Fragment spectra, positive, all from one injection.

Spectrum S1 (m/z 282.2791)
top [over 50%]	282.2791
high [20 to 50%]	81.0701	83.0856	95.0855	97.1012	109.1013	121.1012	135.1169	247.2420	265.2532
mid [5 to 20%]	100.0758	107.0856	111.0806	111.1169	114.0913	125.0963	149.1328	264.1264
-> A weak lead: FA 18:1 amide, C18H35NO, [M+H]+. Confidence 0.63. RT = 0.1 min.
Annotated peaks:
- 282.2791 C18H36NO+ precursor
- 265.2532 C18H33O+
- 247.2420 C18H31+
- 149.1328 C11H17+
- 135.1169 C10H15+
- 125.0963 C8H13O+
- 121.1012 C9H13+
- 114.0913 C6H12NO+
- 111.1169 C8H15+
- 111.0806 C7H11O+
- 109.1013 C8H13+
- 107.0856 C8H11+
- 100.0758 C5H10NO+
- 97.1012 C7H13+
- 95.0855 C7H11+
- 83.0856 C6H11+
- 81.0701 C6H9+

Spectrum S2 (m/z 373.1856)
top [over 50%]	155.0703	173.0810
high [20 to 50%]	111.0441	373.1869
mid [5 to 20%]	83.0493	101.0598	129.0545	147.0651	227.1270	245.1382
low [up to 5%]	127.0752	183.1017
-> Ion C18H29O8+, likely [M+H]+ of C18H28O8; structure open. Confidence 0.87. RT = 0.2 min.
Annotated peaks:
- 373.1869 C18H29O8+ precursor
- 245.1382 C12H21O5+
- 227.1270 C12H19O4+
- 173.0810 C8H13O4+
- 155.0703 C8H11O3+
- 147.0651 C6H11O4+
- 129.0545 C6H9O3+
- 127.0752 C7H11O2+
- 111.0441 C6H7O2+
- 101.0598 C5H9O2+
- 83.0493 C5H7O+
Candidates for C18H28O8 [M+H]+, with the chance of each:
- O=C1CCCCC(=O)OCCOC(=O)CCCCC(=O)OCCCCO1 (in silico), p=12%
- O=C1CCCCC(=O)OCCCCOC(=O)CCC(=O)OCCCCO1 (in silico), p=3%
- not listed, p=85%

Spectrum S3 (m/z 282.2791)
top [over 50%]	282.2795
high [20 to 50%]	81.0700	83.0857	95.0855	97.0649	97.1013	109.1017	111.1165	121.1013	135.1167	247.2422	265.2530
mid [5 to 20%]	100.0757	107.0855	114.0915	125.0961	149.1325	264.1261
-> A weak lead: FA 18:1 amide, C18H35NO, [M+H]+. Confidence 0.63. RT = 0.2 min.
Annotated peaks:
- 282.2795 C18H36NO+ precursor
- 265.2530 C18H33O+
- 247.2422 C18H31+
- 149.1325 C11H17+
- 135.1167 C10H15+
- 125.0961 C8H13O+
- 121.1013 C9H13+
- 114.0915 C6H12NO+
- 111.1165 C8H15+
- 109.1017 C8H13+
- 107.0855 C8H11+
- 100.0757 C5H10NO+
- 97.1013 C7H13+
- 97.0649 C6H9O+
- 95.0855 C7H11+
- 83.0857 C6H11+
- 81.0700 C6H9+

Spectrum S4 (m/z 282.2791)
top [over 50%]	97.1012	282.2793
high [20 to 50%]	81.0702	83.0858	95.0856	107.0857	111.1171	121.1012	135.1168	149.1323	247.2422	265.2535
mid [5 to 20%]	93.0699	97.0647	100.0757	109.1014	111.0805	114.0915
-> A weak lead: FA 18:1 amide, C18H35NO, [M+H]+. Confidence 0.63. RT = 0.3 min.
Annotated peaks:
- 282.2793 C18H36NO+ precursor
- 265.2535 C18H33O+
- 247.2422 C18H31+
- 149.1323 C11H17+
- 135.1168 C10H15+
- 121.1012 C9H13+
- 114.0915 C6H12NO+
- 111.1171 C8H15+
- 111.0805 C7H11O+
- 109.1014 C8H13+
- 107.0857 C8H11+
- 100.0757 C5H10NO+
- 97.1012 C7H13+
- 97.0647 C6H9O+
- 95.0856 C7H11+
- 93.0699 C7H9+
- 83.0858 C6H11+
- 81.0702 C6H9+

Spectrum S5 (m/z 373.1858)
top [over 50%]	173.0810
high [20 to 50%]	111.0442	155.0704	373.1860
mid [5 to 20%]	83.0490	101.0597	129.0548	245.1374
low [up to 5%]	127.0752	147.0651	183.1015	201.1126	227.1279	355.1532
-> Ion C18H29O8+, likely [M+H]+ of C18H28O8; structure open. Confidence 0.87. RT = 0.4 min.
Annotated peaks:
- 373.1860 C18H29O8+ precursor
- 227.1279 C12H19O4+
- 173.0810 C8H13O4+
- 155.0704 C8H11O3+
- 147.0651 C6H11O4+
- 129.0548 C6H9O3+
- 127.0752 C7H11O2+
- 111.0442 C6H7O2+
- 101.0597 C5H9O2+
- 83.0490 C5H7O+
Candidates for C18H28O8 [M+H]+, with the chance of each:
- O=C1CCCCC(=O)OCCOC(=O)CCCCC(=O)OCCCCO1 (in silico), p=12%
- O=C1CCCCC(=O)OCCCCOC(=O)CCC(=O)OCCCCO1 (in silico), p=3%
- not listed, p=85%

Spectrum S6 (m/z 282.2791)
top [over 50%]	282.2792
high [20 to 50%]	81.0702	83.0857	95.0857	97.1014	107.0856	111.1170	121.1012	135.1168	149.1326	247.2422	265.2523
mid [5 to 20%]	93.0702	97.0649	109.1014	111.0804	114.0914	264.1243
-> A weak lead: FA 18:1 amide, C18H35NO, [M+H]+. Confidence 0.63. RT = 0.4 min.
Annotated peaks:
- 282.2792 C18H36NO+ precursor
- 265.2523 C18H33O+
- 247.2422 C18H31+
- 149.1326 C11H17+
- 135.1168 C10H15+
- 121.1012 C9H13+
- 114.0914 C6H12NO+
- 111.1170 C8H15+
- 111.0804 C7H11O+
- 109.1014 C8H13+
- 107.0856 C8H11+
- 97.1014 C7H13+
- 97.0649 C6H9O+
- 95.0857 C7H11+
- 93.0702 C7H9+
- 83.0857 C6H11+
- 81.0702 C6H9+

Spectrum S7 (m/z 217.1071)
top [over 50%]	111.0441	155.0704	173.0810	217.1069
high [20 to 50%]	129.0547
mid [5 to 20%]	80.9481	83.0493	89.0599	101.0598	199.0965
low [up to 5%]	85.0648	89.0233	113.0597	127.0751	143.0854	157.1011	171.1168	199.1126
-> Tentatively Lactone G (AA-DEG), O=C1CCCCC(=O)OCCOCCO1 or a related isomer (C10H16O5, [M+H]+). Confidence 0.61. RT = 0.5 min.
Annotated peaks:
- 217.1069 C10H17O5+ precursor
- 199.0965 C10H15O4+
- 173.0810 C8H13O4+
- 155.0704 C8H11O3+
- 129.0547 C6H9O3+
- 127.0751 C7H11O2+
- 111.0441 C6H7O2+
- 101.0598 C5H9O2+
- 89.0599 C4H9O2+
- 85.0648 C5H9O+
- 83.0493 C5H7O+
Candidates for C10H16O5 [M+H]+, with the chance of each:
- Lactone G (AA-DEG), O=C1CCCCC(=O)OCCOCCO1, p=44%
- not listed, p=56%

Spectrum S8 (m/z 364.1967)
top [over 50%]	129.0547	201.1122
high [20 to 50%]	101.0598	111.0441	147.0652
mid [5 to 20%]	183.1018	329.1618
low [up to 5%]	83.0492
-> Tentatively 6-[4-(5-carboxypentanoyloxy)butoxy]-6-oxohexanoic acid, O=C(O)CCCCC(=O)OCCCCOC(=O)CCCCC(=O)O or a related isomer (C16H26O8, [M+NH4]+). Likely class: Carboxylic acids and derivatives. Confidence 0.51. RT = 0.5 min.
Annotated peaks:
- 201.1122 C10H17O4+
- 183.1018 C10H15O3+
- 147.0652 C6H11O4+
- 129.0547 C6H9O3+
- 111.0441 C6H7O2+
- 101.0598 C5H9O2+
Candidates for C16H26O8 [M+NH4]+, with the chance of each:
- 6-[4-(5-carboxypentanoyloxy)butoxy]-6-oxohexanoic acid, O=C(O)CCCCC(=O)OCCCCOC(=O)CCCCC(=O)O, p=41%
- 6-[3-(5-carboxypentanoyloxy)butoxy]-6-oxohexanoic acid, CC(CCOC(=O)CCCCC(=O)O)OC(=O)CCCCC(=O)O, p=15%
- not listed, p=44%

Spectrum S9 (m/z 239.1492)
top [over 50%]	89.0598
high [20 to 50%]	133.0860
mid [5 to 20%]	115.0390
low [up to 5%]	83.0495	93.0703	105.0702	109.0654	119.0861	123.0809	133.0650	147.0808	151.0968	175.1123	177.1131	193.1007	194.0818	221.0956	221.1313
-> [M+H]+ of C10H22O6, probably pentaethylene glycol, OCCOCCOCCOCCOCCO. Likely class: Organooxygen compounds. Confidence 0.81. RT = 0.8 min.
Annotated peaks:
- 133.0860 C6H13O3+ from *CCOCCOCCO
- 115.0390 C5H7O3+
- 89.0598 C4H9O2+ from *CCOCCO
Candidates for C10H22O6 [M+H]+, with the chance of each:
- pentaethylene glycol, OCCOCCOCCOCCOCCO, p=81%
- not listed, p=19%

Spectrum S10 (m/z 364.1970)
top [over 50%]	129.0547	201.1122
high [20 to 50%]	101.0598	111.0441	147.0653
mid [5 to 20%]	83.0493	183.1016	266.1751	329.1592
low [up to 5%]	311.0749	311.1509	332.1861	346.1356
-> Tentatively 6-[4-(5-carboxypentanoyloxy)butoxy]-6-oxohexanoic acid, O=C(O)CCCCC(=O)OCCCCOC(=O)CCCCC(=O)O or a related isomer (C16H26O8, [M+NH4]+). Likely class: Carboxylic acids and derivatives. Confidence 0.51. RT = 0.8 min.
Annotated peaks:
- 329.1592 C16H25O7+
- 266.1751 C15H24NO3+
- 201.1122 C10H17O4+
- 183.1016 C10H15O3+
- 147.0653 C6H11O4+
- 129.0547 C6H9O3+
- 111.0441 C6H7O2+
- 101.0598 C5H9O2+
- 83.0493 C5H7O+
Candidates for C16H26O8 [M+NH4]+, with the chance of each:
- 6-[4-(5-carboxypentanoyloxy)butoxy]-6-oxohexanoic acid, O=C(O)CCCCC(=O)OCCCCOC(=O)CCCCC(=O)O, p=41%
- 6-[3-(5-carboxypentanoyloxy)butoxy]-6-oxohexanoic acid, CC(CCOC(=O)CCCCC(=O)O)OC(=O)CCCCC(=O)O, p=15%
- not listed, p=44%

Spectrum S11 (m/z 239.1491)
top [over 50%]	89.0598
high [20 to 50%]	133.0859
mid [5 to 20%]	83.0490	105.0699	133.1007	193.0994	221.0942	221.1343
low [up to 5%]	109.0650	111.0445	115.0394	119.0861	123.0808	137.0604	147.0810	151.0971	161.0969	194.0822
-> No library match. Candidate ion formulas, none certain: C10H23O6+ (67% of fragment height). If right, neutral C10H22O6, [M+H]+. If C10H23O6+: peaks explained: 151.0971 C6H15O4+, 137.0604 C8H9O2+, 133.0859 C6H13O3+, 123.0808 C8H11O+, 119.0861 C9H11+, 115.0394 C5H7O3+, 111.0445 C6H7O2+, 105.0699 C8H9+, 89.0598 C4H9O2+, 83.0490 C5H7O+. RT = 0.9 min

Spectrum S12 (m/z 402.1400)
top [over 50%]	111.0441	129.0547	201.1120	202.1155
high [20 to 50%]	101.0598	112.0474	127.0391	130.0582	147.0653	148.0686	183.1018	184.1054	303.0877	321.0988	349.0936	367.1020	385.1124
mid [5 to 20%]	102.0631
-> Ion C17H24NO10+, likely [M+NH4]+ of C17H20O10; structure open. Confidence 0.89. RT = 1.0 min.
Annotated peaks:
- 385.1124 C17H21O10+
- 367.1020 C17H19O9+
- 303.0877 C16H15O6+
- 201.1120 C10H17O4+
- 183.1018 C10H15O3+
- 147.0653 C6H11O4+
- 129.0547 C6H9O3+
- 127.0391 C6H7O3+
- 111.0441 C6H7O2+
- 101.0598 C5H9O2+

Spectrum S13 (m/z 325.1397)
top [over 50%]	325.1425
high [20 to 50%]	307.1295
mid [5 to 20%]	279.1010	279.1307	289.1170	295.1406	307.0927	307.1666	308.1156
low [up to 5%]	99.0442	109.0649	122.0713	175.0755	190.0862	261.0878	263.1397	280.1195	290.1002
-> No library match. No confident formula. Mass differences fit H2O to 307.1295. Low-mass fragments fit 122.0713 C6H8N3+, 109.0649 C7H9O+, 99.0442 C5H7O2+. RT = 1.0 min

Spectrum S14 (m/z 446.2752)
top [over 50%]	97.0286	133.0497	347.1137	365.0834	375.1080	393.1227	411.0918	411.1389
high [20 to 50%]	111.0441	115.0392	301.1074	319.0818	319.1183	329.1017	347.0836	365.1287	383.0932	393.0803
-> Ion formula probably C22H40NO8+. This scan alone may not settle the call. Much of the strong signal is not assigned to this ion. RT = 1.0 min

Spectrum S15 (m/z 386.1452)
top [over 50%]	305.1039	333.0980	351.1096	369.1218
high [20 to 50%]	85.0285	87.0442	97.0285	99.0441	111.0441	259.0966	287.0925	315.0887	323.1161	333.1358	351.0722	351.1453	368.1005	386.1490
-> The ion is C17H24NO9+. This scan alone may not settle the call. RT = 1.0 min

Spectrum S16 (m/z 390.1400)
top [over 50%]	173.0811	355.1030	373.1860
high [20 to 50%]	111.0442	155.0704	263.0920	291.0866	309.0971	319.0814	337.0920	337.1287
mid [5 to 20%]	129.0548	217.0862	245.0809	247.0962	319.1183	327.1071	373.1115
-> Ion C16H24NO10+, likely [M+NH4]+ of C16H20O10; structure open. Confidence 0.90. RT = 1.0 min.
Annotated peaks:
- 355.1030 C16H19O9+
- 337.0920 C16H17O8+
- 327.1071 C15H19O8+
- 319.0814 C16H15O7+
- 309.0971 C15H17O7+
- 291.0866 C15H15O6+
- 263.0920 C14H15O5+
- 247.0962 C14H15O4+
- 245.0809 C14H13O4+
- 217.0862 C13H13O3+
- 173.0811 C8H13O4+
- 155.0704 C8H11O3+
- 129.0548 C6H9O3+
- 111.0442 C6H7O2+

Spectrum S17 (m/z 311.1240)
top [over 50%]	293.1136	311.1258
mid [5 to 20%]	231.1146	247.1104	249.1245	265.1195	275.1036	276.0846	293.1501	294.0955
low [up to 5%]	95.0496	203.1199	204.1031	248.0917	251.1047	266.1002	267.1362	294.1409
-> The ion is C14H19N2O6+. This scan alone may not settle the call. Confidence 0.98. RT = 1.1 min.
Annotated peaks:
- 311.1258 C14H19N2O6+ precursor
- 293.1136 C14H17N2O5+
- 275.1036 C14H15N2O4+
- 265.1195 C13H17N2O4+
- 249.1245 C13H17N2O3+
- 248.0917 C13H14NO4+
- 95.0496 C6H7O+

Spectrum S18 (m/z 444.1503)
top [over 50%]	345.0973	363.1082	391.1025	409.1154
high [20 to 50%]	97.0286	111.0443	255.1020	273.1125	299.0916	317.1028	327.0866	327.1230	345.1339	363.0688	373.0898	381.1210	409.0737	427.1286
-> Ion C19H26NO11+, likely [M+NH4]+ of C19H22O11; structure open. Confidence 0.98. RT = 1.1 min.
Annotated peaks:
- 391.1025 C19H19O9+
- 363.1082 C18H19O8+
- 345.0973 C18H17O7+
- 327.0866 C18H15O6+
- 317.1028 C17H17O6+
- 299.0916 C17H15O5+
- 273.1125 C16H17O4+
- 255.1020 C16H15O3+
- 111.0443 C6H7O2+
- 97.0286 C5H5O2+

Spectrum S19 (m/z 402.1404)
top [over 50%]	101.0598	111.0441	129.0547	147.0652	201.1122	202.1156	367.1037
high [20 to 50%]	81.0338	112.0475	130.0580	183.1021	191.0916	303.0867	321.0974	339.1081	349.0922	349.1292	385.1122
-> Ion C17H24NO10+, likely [M+NH4]+ of C17H20O10; structure open. Confidence 0.89. RT = 1.1 min.
Annotated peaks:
- 385.1122 C17H21O10+
- 367.1037 C17H19O9+
- 349.0922 C17H17O8+
- 339.1081 C16H19O8+
- 321.0974 C16H17O7+
- 303.0867 C16H15O6+
- 201.1122 C10H17O4+
- 191.0916 C8H15O5+
- 183.1021 C10H15O3+
- 147.0652 C6H11O4+
- 129.0547 C6H9O3+
- 111.0441 C6H7O2+
- 101.0598 C5H9O2+
- 81.0338 C5H5O+

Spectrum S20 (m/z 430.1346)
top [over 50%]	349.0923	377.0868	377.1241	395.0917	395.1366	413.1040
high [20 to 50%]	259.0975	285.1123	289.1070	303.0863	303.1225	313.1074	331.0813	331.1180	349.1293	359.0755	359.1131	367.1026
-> Ion C18H24NO11+, likely [M+NH4]+ of C18H20O11; structure open. Confidence 0.94. RT = 1.1 min.
Annotated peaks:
- 377.0868 C18H17O9+
- 367.1026 C17H19O9+
- 359.0755 C18H15O8+
- 349.0923 C17H17O8+
- 331.0813 C17H15O7+
- 303.1225 C17H19O5+
- 303.0863 C16H15O6+
- 289.1070 C16H17O5+
- 285.1123 C17H17O4+
- 259.0975 C15H15O4+

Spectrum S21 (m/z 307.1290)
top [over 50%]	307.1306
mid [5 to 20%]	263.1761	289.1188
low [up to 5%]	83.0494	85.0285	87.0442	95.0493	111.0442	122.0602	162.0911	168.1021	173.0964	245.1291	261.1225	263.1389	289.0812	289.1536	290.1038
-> Ion formula probably C15H19N2O5+. Confidence 0.81. RT = 1.1 min.
Annotated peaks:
- 307.1306 C15H19N2O5+ precursor
- 289.1188 C15H17N2O4+
- 263.1389 C14H19N2O3+
- 261.1225 C14H17N2O3+
- 245.1291 C14H17N2O2+
- 173.0964 C12H13O+
- 168.1021 C9H14NO2+
- 162.0911 C10H12NO+
- 122.0602 C7H8NO+
- 111.0442 C6H7O2+
- 95.0493 C6H7O+
- 87.0442 C4H7O2+
- 85.0285 C4H5O2+
- 83.0494 C5H7O+

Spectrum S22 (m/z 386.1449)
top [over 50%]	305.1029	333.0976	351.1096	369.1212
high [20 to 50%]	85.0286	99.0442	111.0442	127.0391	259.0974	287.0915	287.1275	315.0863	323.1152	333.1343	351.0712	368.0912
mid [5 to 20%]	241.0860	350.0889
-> Ion C17H24NO9+, likely [M+NH4]+ of C17H20O9; structure open. Confidence 0.95. RT = 1.2 min.
Annotated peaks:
- 333.0976 C17H17O7+
- 315.0863 C17H15O6+
- 305.1029 C16H17O6+
- 287.0915 C16H15O5+
- 259.0974 C15H15O4+
- 241.0860 C15H13O3+
- 127.0391 C6H7O3+
- 111.0442 C6H7O2+
- 99.0442 C5H7O2+
- 85.0286 C4H5O2+

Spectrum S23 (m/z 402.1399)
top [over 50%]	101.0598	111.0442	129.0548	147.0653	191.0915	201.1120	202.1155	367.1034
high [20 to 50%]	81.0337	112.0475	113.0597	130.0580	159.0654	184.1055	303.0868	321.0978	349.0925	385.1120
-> Ion C17H24NO10+, likely [M+NH4]+ of C17H20O10; structure open. Confidence 0.88. RT = 1.2 min.
Annotated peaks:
- 385.1120 C17H21O10+
- 367.1034 C17H19O9+
- 349.0925 C17H17O8+
- 321.0978 C16H17O7+
- 303.0868 C16H15O6+
- 201.1120 C10H17O4+
- 191.0915 C8H15O5+
- 159.0654 C7H11O4+
- 147.0653 C6H11O4+
- 129.0548 C6H9O3+
- 113.0597 C6H9O2+
- 111.0442 C6H7O2+
- 101.0598 C5H9O2+
- 81.0337 C5H5O+

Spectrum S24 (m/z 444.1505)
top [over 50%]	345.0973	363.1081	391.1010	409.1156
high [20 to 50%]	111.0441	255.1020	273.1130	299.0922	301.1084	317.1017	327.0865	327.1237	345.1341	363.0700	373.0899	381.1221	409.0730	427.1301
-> Ion C19H26NO11+, likely [M+NH4]+ of C19H22O11; structure open. Confidence 0.96. RT = 1.2 min.
Annotated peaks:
- 391.1010 C19H19O9+
- 363.1081 C18H19O8+
- 363.0700 C17H15O9+
- 345.0973 C18H17O7+
- 327.0865 C18H15O6+
- 317.1017 C17H17O6+
- 301.1084 C17H17O5+
- 299.0922 C17H15O5+
- 273.1130 C16H17O4+
- 255.1020 C16H15O3+
- 111.0441 C6H7O2+

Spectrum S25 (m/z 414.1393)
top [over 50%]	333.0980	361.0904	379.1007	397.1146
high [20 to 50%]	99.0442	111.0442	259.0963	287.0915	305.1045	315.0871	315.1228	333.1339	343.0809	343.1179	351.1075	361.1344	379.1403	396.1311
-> Ion C18H24NO10+, likely [M+NH4]+ of C18H20O10; structure open. Confidence 0.88. RT = 1.2 min.
Annotated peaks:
- 397.1146 C18H21O10+
- 351.1075 C17H19O8+
- 343.0809 C18H15O7+
- 333.0980 C17H17O7+
- 315.0871 C17H15O6+
- 287.0915 C16H15O5+
- 259.0963 C15H15O4+
- 111.0442 C6H7O2+
- 99.0442 C5H7O2+

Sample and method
Source given for the study: environmental samples
Mass spectrometer: Q Exactive
Study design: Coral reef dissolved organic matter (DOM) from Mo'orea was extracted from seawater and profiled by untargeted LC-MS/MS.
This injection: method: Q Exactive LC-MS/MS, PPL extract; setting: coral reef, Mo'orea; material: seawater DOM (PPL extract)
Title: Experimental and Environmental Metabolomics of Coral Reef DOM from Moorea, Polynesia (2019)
